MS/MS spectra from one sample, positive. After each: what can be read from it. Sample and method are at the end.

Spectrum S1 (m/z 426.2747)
[50.0668, 3]; [55.0547, 5] "C4H7+"; [65.0622, 3]; [83.0856, 13] "C6H11+"; [93.8887, 3]; [122.0962, 16] "C8H12N+"; [126.0911, 7] "C7H12NO+"; [150.0907, 4] "C9H12NO+"; [166.0860, 4]; [272.1538, 6]; [300.1803, 6]; [301.1905, 100] "C18H25N2O2+"; [302.1940, 15]; [303.1700, 4]; [426.2754, 90] "precursor"
Annotation: Best ion formula, uncertain: C25H36N3O3+. Elutes at 248 s.

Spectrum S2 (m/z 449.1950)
[60.0263, 3]; [70.9087, 3]; [105.0698, 5] "C8H9+"; [107.0492, 13] "C7H7O+"; [121.0643, 6] "C8H9O+"; [133.0647, 100] "C9H9O+"; [134.0678, 4]; [136.0615, 8]; [145.0647, 19] "C10H9O+"; [171.0805, 16] "C12H11O+"; [209.7807, 5]; [239.1059, 6] "C16H15O2+"; [275.1055, 10] "C19H15O2+"; [293.1176, 5] "C19H17O3+"; [319.1331, 6] "C21H19O3+"; [328.9146, 4]; [350.7391, 4]
Annotation: Likely formula C27H28O6 ([M+H]+, ion C27H29O6+). Elutes at 248 s.

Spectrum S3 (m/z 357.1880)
[67.0546, 4] "C5H7+"; [72.9299, 4]; [123.0414, 14] "C5H8NaO2+"; [197.0777, 6] "C8H14NaO4+"; [209.0779, 8] "C9H14NaO4+"; [236.2386, 5]; [299.1831, 5] "C14H28NaO5+"; [315.1427, 6]; [357.1882, 100] "precursor"
Annotation: Best ion formula, uncertain: C16H30NaO7+. Elutes at 249 s.
Candidates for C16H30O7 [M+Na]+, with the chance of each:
  COC(C)OC(C)C1(COCC2(C(C)OC(C)OC)CO2)CO1: 0.10
  something else: 0.90

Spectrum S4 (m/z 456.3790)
[59.0495, 10] "C3H7O+"; [86.0964, 12] "C5H12N+"; [114.0912, 19] "C6H12NO+"; [131.0700, 14] "C6H11O3+"; [144.1028, 6] "C7H14NO2+"; [199.1801, 13] "C11H23N2O+"; [238.9397, 7]; [330.3207, 7]; [341.2502, 5]; [384.2596, 6]; [398.3486, 5]; [456.3789, 100] "precursor"
Annotation: Likely formula C25H49N3O4 ([M+H]+, ion C25H50N3O4+). A better scan would help confirm this. Elutes at 249 s.
Candidates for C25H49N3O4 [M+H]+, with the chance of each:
  CC(=O)NCCCCNCCCCCNC(=O)CCCCCCCCCCCCC(=O)O (in silico): 0.15
  something else: 0.85

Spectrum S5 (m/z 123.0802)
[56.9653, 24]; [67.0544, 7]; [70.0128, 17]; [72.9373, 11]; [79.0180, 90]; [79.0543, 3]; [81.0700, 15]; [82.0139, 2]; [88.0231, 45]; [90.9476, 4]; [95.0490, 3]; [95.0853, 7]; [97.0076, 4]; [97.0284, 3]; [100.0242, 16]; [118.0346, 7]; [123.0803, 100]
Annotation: Likely formula C8H10O ([M+H]+, ion C8H11O+). Elutes at 251 s.

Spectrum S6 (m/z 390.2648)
[55.0547, 3] "C4H7+"; [71.0920, 1]; [74.0424, 1]; [77.9126, 1]; [83.0491, 2] "C5H7O+"; [101.0596, 4] "C5H9O2+"; [132.0804, 1] "C9H10N+"; [149.0234, 2] "C8H5O3+"; [272.2007, 18] "C18H26NO+"; [273.2050, 2]; [290.2115, 12] "C18H28NO2+"; [349.8093, 1]; [390.2637, 100] "precursor"
Annotation: Best ion formula, uncertain: C23H36NO4+. A better scan would help confirm this. Elutes at 252 s.

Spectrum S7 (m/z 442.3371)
[57.0339, 7] "C3H5O+"; [59.0496, 100] "C3H7O+"; [115.0755, 3]; [117.0909, 36] "C6H13O2+"; [123.0414, 3]; [167.9276, 2]; [175.1332, 15] "C9H19O3+"; [233.1749, 3]; [298.2370, 2]; [312.9848, 2]
Annotation: Likely PPG (7), CC(O)COC(C)COC(C)COC(C)COC(C)COC(C)COC(C)CO (C21H44O8, [M+NH4]+). Likely class: Organooxygen compounds. Elutes at 254 s.
Candidates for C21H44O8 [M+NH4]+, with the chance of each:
  PPG (7), CC(O)COC(C)COC(C)COC(C)COC(C)COC(C)COC(C)CO: 0.85
  CC(O)COCC(C)OCC(C)OCC(C)OCC(C)OCC(C)OCC(C)O: 0.03
  something else: 0.12

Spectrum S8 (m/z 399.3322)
[72.0809, 5] "C4H10N+"; [114.1026, 5] "C5H12N3+"; [116.9270, 3]; [121.1016, 3] "C9H13+"; [123.0414, 6]; [125.0963, 4] "C8H13O+"; [257.0928, 3]; [312.2533, 19] "C18H34NO3+"; [336.2643, 12] "C19H34N3O2+"; [382.3055, 4] "C21H40N3O3+"; [399.3321, 100] "precursor"
Annotation: Likely formula C21H42N4O3 ([M+H]+, ion C21H43N4O3+). Elutes at 255 s.

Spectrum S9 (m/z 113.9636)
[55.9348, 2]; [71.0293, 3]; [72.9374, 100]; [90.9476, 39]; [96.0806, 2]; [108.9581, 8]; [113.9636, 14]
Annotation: Probably not a sample metabolite as such: iron adduct ion, FeC2H4NO+. Elutes at 255 s.

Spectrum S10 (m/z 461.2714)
[389.2508, 90] "C18H38NaO7+"; [390.2531, 11]; [418.2196, 2]; [461.2722, 100] "precursor"
Annotation: Likely formula C21H42O9 ([M+Na]+, ion C21H42NaO9+). A better scan would help confirm this. Elutes at 256 s.
Candidates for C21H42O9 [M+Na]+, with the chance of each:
  CC(O)COC(C)COC(C)COC(C)COC(C)COC(C)COCCC(=O)O: 0.17
  CC(O)COC(C)COC(C)COC(C)COC(C)COC(C)COC(C)C(=O)O (in silico): 0.08
  something else: 0.75

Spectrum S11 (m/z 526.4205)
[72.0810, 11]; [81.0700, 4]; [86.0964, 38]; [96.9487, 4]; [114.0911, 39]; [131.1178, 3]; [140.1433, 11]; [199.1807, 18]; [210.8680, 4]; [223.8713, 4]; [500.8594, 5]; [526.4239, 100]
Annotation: Formula candidates: C29H56N3O5+ (score 0.75, explains 77%). If right, neutral C29H55N3O5, [M+H]+. If C29H56N3O5+: fragment formulas: 199.1807 C11H23N2O+, 140.1433 C9H18N+, 131.1178 C6H15N2O+, 114.0911 C6H12NO+, 86.0964 C5H12N+, 81.0700 C6H9+, 72.0810 C4H10N+. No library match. Elutes at 257 s.

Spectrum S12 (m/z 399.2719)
[123.0416, 10] "C5H8NaO2+"; [137.0572, 6] "C6H10NaO2+"; [230.9547, 6]; [343.6920, 6]; [399.2722, 100] "precursor"
Annotation: Best ion formula, uncertain: C20H40NaO6+. A better scan would help confirm this. Elutes at 258 s.
Candidates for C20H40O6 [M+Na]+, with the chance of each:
  2-(hydroxymethyl)-6-tetradecoxyoxane-3,4,5-triol, CCCCCCCCCCCCCCOC1OC(CO)C(O)C(O)C1O: 0.34
  something else: 0.66

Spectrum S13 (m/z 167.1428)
[55.0547, 18] "C4H7+"; [67.0545, 13] "C5H7+"; [69.0702, 52] "C5H9+"; [71.0493, 12] "C4H7O+"; [81.0700, 34] "C6H9+"; [83.0856, 49] "C6H11+"; [84.9597, 96]; [93.0699, 34] "C7H9+"; [95.0854, 29] "C7H11+"; [97.0647, 13] "C6H9O+"; [102.9702, 17]; [107.0854, 38] "C8H11+"; [109.1011, 20] "C8H13+"; [111.0803, 21] "C7H11O+"; [121.1011, 25] "C9H13+"; [123.1166, 12] "C9H15+"; [149.1324, 80] "C11H17+"; [167.1426, 100] "precursor"
Annotation: Composition C11H19O+; not identified further. Elutes at 263 s.

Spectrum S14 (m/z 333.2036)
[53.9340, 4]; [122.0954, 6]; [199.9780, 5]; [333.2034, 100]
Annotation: Composition C18H30NaO4+; not identified further. This ion alone may not settle the call. Elutes at 263 s.

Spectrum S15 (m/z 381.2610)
[51.0043, 4]; [53.9221, 4]; [81.0701, 6] "C6H9+"; [83.0854, 5] "C6H11+"; [95.0857, 5] "C7H11+"; [105.0702, 9] "C8H9+"; [157.1012, 7] "C12H13+"; [199.1461, 5]; [209.0786, 7] "C9H14NaO4+"; [225.9182, 6]; [340.8811, 5]; [363.3068, 9]; [381.2615, 100] "precursor"
Annotation: Best ion formula, uncertain: C20H38NaO5+. A better scan would help confirm this. Elutes at 263 s.

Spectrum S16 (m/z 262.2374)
[56.0496, 4] "C3H6N+"; [63.9110, 5]; [68.9705, 5]; [74.0601, 5] "C3H8NO+"; [87.9551, 5]; [107.0858, 7] "C8H11+"; [109.0645, 6] "C7H9O+"; [109.1009, 5] "C8H13+"; [122.0814, 9] "C4H12NO3+"; [137.0596, 20]; [199.0635, 10]; [214.2164, 48] "C13H28NO+"; [217.0748, 18]; [245.1524, 7]; [262.2372, 100] "precursor"
Annotation: Best ion formula, uncertain: C14H32NO3+. Elutes at 264 s.
Candidates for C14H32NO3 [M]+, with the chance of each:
  CCCCCCCCCC[N+](CO)(CO)CCO (in silico): 0.11
  CCCCCCCCCC[N+](O)(CCO)CCO (in silico): 0.06
  something else: 0.83

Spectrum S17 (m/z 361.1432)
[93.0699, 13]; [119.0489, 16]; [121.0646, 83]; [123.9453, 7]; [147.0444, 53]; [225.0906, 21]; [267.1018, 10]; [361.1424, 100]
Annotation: Formula candidates: C23H21O4+ (score 0.89, explains 93%). If right, neutral C23H20O4, [M+H]+. If C23H21O4+: peaks explained: 267.1018 C17H15O3+, 225.0906 C15H13O2+, 147.0444 C9H7O2+, 121.0646 C8H9O+, 119.0489 C8H7O+, 93.0699 C7H9+. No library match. Elutes at 265 s.

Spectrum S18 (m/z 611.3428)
[108.0806, 15] "C7H10N+"; [126.0913, 4]; [150.0911, 38] "C9H12NO+"; [168.1017, 100] "C9H14NO2+"; [169.1054, 4]; [233.1662, 4]; [275.1760, 17] "C16H23N2O2+"; [293.1854, 51] "C16H25N2O3+"; [294.1900, 4]; [324.3838, 3]; [438.4767, 3]
Annotation: Likely formula C33H46N4O7 ([M+H]+, ion C33H47N4O7+). Likely class: Tetrapyrroles and derivatives. A better scan would help confirm this. Elutes at 271 s.

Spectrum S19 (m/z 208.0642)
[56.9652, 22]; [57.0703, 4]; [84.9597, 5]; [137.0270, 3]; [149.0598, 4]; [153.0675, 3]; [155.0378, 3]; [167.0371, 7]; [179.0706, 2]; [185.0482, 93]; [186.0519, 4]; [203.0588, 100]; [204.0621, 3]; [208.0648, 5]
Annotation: Probably not a sample metabolite as such: calcium adduct ion, CaC9H14NO2+. Elutes at 271 s.

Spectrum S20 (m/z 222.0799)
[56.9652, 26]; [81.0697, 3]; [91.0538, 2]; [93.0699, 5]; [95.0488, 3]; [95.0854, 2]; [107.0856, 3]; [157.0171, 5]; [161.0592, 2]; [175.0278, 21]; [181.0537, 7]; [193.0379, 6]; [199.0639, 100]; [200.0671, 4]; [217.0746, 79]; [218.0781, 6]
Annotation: Probably not a sample metabolite as such: calcium adduct ion, CaC10H16NO2+. Elutes at 271 s.

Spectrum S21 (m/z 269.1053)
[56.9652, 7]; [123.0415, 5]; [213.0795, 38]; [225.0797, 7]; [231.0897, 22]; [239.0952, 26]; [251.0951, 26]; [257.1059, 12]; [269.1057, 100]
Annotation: Reads as metal adduct ion. Elutes at 272 s.

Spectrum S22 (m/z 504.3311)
[55.0547, 2] "C4H7+"; [83.0492, 1] "C5H7O+"; [86.0089, 1]; [101.0598, 4] "C5H9O2+"; [159.1502, 1]; [226.9876, 1]; [252.1951, 1] "C15H26NO2+"; [275.1224, 2]; [282.1118, 1]; [298.2627, 1]; [368.2578, 6] "C24H34NO2+"; [369.2623, 1]; [386.2679, 12] "C24H36NO3+"; [387.2714, 2]; [404.2810, 5]; [504.3316, 100] "precursor"
Annotation: Likely formula C29H45NO6 ([M+H]+, ion C29H46NO6+). Elutes at 272 s.

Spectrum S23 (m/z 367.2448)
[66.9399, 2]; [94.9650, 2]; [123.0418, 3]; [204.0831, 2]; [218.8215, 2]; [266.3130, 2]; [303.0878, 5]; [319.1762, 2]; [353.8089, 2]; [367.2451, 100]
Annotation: Composition C19H36NaO5+; not identified further. A better scan would help confirm this. Elutes at 272 s.

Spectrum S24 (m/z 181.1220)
[55.0546, 15] "C4H7+"; [56.9652, 52]; [83.0492, 11] "C5H7O+"; [93.0696, 31] "C7H9+"; [95.0855, 22] "C7H11+"; [107.0852, 39] "C8H11+"; [111.0439, 100] "C6H7O2+"; [116.9715, 16]; [121.1009, 24] "C9H13+"; [123.0414, 16]; [123.0805, 16] "C8H11O+"; [125.0595, 17] "C7H9O2+"; [135.0803, 31] "C9H11O+"; [135.1164, 20] "C10H15+"; [140.0678, 23]; [145.1008, 19] "C11H13+"; [163.1117, 42] "C11H15O+"; [181.1217, 30] "precursor"
Annotation: Likely formula C11H16O2 ([M+H]+, ion C11H17O2+). Elutes at 272 s.

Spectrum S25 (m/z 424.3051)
[86.0599, 10] "C4H8NO+"; [90.9766, 8]; [127.0506, 9]; [166.1590, 16] "C11H20N+"; [169.1224, 10] "C10H17O2+"; [194.1564, 7]; [212.1643, 60] "C12H22NO2+"; [226.7967, 9]; [238.1802, 51] "C14H24NO2+"; [256.1901, 100] "C14H26NO3+"; [388.2456, 12]; [406.2555, 10]; [424.3045, 26] "precursor"
Annotation: Best ion formula, uncertain: C24H42NO5+. Elutes at 275 s.

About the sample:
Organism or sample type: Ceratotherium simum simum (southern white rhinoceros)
Acquired on: Q Exactive
Study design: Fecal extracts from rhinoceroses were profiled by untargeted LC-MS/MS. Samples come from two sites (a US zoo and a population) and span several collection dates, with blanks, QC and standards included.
Health: healthy
Latitude and longitude as deposited: 32.88 N, 117.23 W
Setting: zoo
Method: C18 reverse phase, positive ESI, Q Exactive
Sex: female
Extract: methanol-water (1:1)
Material: feces
Data set: SD Zoo - Rhino fecal samples 2019
